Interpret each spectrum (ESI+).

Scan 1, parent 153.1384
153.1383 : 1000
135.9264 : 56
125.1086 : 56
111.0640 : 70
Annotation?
Ion formula probably C9H17N2+. A better scan would help confirm this. Elutes at 13.9 min.

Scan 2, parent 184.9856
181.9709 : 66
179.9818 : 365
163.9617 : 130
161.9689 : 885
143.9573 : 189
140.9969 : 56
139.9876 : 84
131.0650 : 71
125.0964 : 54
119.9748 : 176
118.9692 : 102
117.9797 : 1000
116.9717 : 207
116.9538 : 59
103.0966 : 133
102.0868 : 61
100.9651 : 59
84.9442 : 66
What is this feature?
Likely inorganic or metal-containing ion. Elutes at 14.0 min.

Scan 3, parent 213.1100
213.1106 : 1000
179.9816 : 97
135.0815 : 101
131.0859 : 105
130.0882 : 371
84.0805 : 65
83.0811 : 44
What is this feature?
Fragments with one fitting formula: 84.0805 C5H10N+. Elutes at 14.0 min.

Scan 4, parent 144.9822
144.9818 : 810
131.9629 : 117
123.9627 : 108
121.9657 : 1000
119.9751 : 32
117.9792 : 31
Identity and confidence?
Likely inorganic or metal-containing ion. Elutes at 14.0 min.

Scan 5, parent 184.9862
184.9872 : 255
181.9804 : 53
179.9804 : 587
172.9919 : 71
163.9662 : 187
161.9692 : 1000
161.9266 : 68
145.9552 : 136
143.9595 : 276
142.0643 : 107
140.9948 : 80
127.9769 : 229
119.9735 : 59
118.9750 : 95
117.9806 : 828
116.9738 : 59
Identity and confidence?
Likely inorganic or metal-containing ion. Elutes at 14.0 min.

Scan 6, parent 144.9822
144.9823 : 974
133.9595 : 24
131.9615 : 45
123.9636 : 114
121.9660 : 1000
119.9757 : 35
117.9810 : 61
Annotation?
Likely inorganic or metal-containing ion. Elutes at 14.1 min.

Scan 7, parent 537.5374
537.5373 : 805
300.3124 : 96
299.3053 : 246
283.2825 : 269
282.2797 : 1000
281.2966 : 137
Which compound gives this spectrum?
Peaks explained: 299.3053 C18H39N2O+, 282.2797 C18H36NO+. [M+H]+ of C34H68N2O2; a weak lead is N-[2-(hexadecanoylamino)ethyl]hexadecanamide, CCCCCCCCCCCCCCCC(=O)NCCNC(=O)CCCCCCCCCCCCCCC or something close to it. Elutes at 14.2 min.
Chance of each structure for C34H68N2O2 [M+H]+: 40% N-[2-(hexadecanoylamino)ethyl]hexadecanamide, CCCCCCCCCCCCCCCC(=O)NCCNC(=O)CCCCCCCCCCCCCCC | 60% something else

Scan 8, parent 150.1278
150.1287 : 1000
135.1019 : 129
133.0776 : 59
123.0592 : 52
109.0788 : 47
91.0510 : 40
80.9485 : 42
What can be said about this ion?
Ion formula probably C10H16N+. A better scan would help confirm this. Elutes at 14.2 min.

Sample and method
Source: Mus musculus
Instrument: Bruker impact HD (Q-TOF)
Preparation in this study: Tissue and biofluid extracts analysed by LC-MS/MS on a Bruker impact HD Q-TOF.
Study design: Metabolomics of maternal and fetal tissues and biofluids in a mouse maternal immune stimulation (MIA) model at embryonic day 17.5. Dams were injected with saline or poly(I:C), and many organs were sampled to study the fetomaternal metabolome and the microbiome's role.
Treatment: saline (vehicle control)
Time: embryonic day 17.5
Material: maternal small intestine
Study: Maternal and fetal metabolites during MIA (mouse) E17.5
